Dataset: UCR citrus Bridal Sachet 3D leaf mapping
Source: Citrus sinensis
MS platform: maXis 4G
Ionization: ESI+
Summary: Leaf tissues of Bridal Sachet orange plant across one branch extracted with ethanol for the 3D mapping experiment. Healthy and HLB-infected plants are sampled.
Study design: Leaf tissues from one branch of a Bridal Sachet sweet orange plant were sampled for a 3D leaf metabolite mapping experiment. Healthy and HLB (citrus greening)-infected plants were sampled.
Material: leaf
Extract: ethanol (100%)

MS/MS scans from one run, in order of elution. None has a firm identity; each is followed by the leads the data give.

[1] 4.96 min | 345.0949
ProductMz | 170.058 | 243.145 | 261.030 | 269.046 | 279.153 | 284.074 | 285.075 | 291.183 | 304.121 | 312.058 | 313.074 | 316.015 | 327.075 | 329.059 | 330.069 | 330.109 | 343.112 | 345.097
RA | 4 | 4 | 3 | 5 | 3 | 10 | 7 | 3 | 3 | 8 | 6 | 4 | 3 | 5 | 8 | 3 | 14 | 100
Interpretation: The ion is C18H17O7+. A better scan would help confirm this.

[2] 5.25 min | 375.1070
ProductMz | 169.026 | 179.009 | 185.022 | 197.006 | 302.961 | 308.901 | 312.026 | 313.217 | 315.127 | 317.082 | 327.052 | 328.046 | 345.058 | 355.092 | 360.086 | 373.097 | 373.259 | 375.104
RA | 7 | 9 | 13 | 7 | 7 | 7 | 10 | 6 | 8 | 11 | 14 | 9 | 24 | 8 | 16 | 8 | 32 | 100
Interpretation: C19H19O8+; most likely C19H18O8 as [M+H]+. No structure assigned.

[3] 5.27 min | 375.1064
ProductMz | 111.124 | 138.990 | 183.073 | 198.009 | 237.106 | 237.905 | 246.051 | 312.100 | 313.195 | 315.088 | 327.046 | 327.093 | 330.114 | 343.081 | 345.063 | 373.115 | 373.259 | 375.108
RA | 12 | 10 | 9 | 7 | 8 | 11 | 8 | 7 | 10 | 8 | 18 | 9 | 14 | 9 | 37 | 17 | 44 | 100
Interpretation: Tentative composition C19H19O8+.

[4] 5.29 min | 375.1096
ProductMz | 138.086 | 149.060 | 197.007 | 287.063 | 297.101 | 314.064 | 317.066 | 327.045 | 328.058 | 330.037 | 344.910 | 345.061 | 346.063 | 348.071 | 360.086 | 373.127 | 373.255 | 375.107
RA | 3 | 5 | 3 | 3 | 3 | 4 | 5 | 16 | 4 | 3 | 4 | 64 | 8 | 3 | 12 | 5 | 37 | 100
assignment | - | C9H9O2+ | C8H5O6+ | - | - | - | C16H13O7+ loss of C3H6O | - | - | - | - | C17H13O8+ loss of C2H6 | - | - | - | - | - | C19H19O8+ precursor
Interpretation: Tentatively skullcapflavone II, COc1cccc(O)c1-c1cc(=O)c2c(O)c(OC)c(OC)c(OC)c2o1 or a related isomer (C19H18O8, [M+H]+). (p = 0.61).
Ranked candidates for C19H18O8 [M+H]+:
- skullcapflavone II, COc1cccc(O)c1-c1cc(=O)c2c(O)c(OC)c(OC)c(OC)c2o1: 21%
- COc1ccc(O)cc1-c1cc(=O)c2c(O)c(OC)c(OC)c(OC)c2o1: 8%
- 8-Methoxycirsilineol, COc1cc(-c2cc(=O)c3c(O)c(OC)c(OC)c(OC)c3o2)ccc1O: 4%
- Gardenin D, COc1ccc(-c2cc(=O)c3c(O)c(OC)c(OC)c(OC)c3o2)cc1O: 3%
- other: 64%

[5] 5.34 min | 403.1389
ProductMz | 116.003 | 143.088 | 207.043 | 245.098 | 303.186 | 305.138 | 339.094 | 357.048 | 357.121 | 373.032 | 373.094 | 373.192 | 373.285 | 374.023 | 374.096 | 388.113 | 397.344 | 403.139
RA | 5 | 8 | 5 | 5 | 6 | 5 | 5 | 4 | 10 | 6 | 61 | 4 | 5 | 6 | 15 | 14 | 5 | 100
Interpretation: C21H23O8+; most likely C21H22O8 as [M+H]+. No structure assigned.

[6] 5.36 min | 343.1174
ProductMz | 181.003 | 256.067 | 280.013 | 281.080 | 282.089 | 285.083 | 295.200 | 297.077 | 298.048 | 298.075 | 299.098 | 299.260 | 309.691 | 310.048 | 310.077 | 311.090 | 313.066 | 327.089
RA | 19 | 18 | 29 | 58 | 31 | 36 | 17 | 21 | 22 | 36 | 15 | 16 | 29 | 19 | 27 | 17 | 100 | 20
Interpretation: Precursor loses CH4O to 311.090, C2H6O to 297.077. No formula scored well. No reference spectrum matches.

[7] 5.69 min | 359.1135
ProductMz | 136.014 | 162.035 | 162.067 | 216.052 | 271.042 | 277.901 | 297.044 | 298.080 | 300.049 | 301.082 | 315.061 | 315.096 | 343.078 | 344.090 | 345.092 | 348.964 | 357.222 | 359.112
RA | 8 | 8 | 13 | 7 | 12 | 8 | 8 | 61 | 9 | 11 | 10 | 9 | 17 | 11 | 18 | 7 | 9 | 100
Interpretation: C19H19O7+; most likely C19H18O7 as [M+H]+. No structure assigned.

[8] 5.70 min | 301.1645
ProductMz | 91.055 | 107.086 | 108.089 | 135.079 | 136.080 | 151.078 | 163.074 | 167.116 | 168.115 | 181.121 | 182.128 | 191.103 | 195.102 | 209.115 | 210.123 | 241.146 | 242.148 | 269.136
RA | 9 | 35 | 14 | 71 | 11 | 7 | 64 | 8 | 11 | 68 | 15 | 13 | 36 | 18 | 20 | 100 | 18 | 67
assignment | C7H7+ | C8H11+ | - | C9H11O+ | - | - | C10H11O2+ | - | - | C11H17O2+ | - | - | C11H15O3+ | C12H17O3+ loss of C3H8O3 | - | - | - | C14H21O5+ loss of CH4O
Interpretation: C15H25O6+; most likely C15H24O6 as [M+H]+. No structure assigned. (p = 0.95)

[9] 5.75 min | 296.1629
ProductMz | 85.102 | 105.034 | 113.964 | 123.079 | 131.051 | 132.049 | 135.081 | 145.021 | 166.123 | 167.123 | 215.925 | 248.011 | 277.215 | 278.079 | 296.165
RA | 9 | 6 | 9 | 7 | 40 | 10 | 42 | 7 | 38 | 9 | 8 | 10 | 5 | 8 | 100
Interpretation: Tentative composition C19H22NO2+. A better scan would help confirm this.

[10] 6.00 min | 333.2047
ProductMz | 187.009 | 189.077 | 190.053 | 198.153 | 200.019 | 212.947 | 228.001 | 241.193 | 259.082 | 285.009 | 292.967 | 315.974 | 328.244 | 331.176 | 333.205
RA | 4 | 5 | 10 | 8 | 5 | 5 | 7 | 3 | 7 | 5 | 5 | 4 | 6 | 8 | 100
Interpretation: Tentative composition C20H29O4+. A better scan would help confirm this.

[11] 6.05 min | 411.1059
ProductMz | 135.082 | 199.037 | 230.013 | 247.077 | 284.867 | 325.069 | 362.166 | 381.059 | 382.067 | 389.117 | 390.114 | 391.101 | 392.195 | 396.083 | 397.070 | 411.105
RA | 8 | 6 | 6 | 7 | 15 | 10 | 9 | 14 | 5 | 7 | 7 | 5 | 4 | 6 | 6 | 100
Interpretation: Tentative composition C20H20NaO8+. A better scan would help confirm this.

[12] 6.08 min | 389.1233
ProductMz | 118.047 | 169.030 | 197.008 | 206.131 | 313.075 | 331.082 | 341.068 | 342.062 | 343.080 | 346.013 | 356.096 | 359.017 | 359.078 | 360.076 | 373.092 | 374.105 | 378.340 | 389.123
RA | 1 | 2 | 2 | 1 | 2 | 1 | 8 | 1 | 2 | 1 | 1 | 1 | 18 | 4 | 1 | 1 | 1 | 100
assignment | - | - | C8H5O6+ | - | - | C17H15O7+ loss of C3H6O | - | - | C18H15O7+ loss of C2H6O | - | - | - | C18H15O8+ loss of C2H6 | - | C19H17O8+ loss of CH4 | - | - | C20H21O8+ precursor
Interpretation: C20H21O8+; most likely C20H20O8 as [M+H]+. No structure assigned. A better scan would help confirm this. (p = 0.82).
Ranked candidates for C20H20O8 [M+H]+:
- 5-Demethylnobiletin, COc1ccc(-c2cc(=O)c3c(O)c(OC)c(OC)c(OC)c3o2)cc1OC: 4%
- UNII-8YB4C23QVN, COc1ccc(-c2cc(=O)c3c(OC)c(OC)c(O)c(OC)c3o2)cc1OC: 4%
- 4'-hydroxy-3',5,6,7,8-pentamethoxyflavone, COc1cc(-c2cc(=O)c3c(OC)c(OC)c(OC)c(OC)c3o2)ccc1O: 3%
- other: 89%

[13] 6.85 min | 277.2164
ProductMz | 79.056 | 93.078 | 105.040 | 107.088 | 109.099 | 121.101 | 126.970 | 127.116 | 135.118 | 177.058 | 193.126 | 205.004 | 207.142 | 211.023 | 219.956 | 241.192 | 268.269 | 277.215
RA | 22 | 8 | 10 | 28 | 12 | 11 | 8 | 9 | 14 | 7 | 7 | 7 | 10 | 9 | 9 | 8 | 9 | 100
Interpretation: Tentative composition C18H29O2+.

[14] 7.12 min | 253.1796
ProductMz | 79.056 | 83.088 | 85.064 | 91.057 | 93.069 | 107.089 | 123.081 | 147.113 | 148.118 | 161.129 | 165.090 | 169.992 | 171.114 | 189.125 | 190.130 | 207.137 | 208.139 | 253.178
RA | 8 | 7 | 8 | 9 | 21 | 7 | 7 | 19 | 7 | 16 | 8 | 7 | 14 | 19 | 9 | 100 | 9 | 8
assignment | - | - | C5H9O+ | - | C7H9+ | - | C8H11O+ | - | - | - | C10H13O2+ loss of C5H12O | - | - | C13H17O+ loss of C2H8O2 | - | C13H19O2+ loss of C2H6O | - | C15H25O3+ precursor
Interpretation: The ion is C15H25O3+. A better scan would help confirm this. (p = 0.95)

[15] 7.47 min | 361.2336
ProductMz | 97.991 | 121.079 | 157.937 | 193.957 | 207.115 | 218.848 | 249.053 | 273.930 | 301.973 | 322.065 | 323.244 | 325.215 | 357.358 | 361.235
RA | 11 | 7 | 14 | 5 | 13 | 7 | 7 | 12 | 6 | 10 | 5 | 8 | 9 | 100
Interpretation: The ion is C20H34NaO4+. Another ion of the same compound would help confirm this.
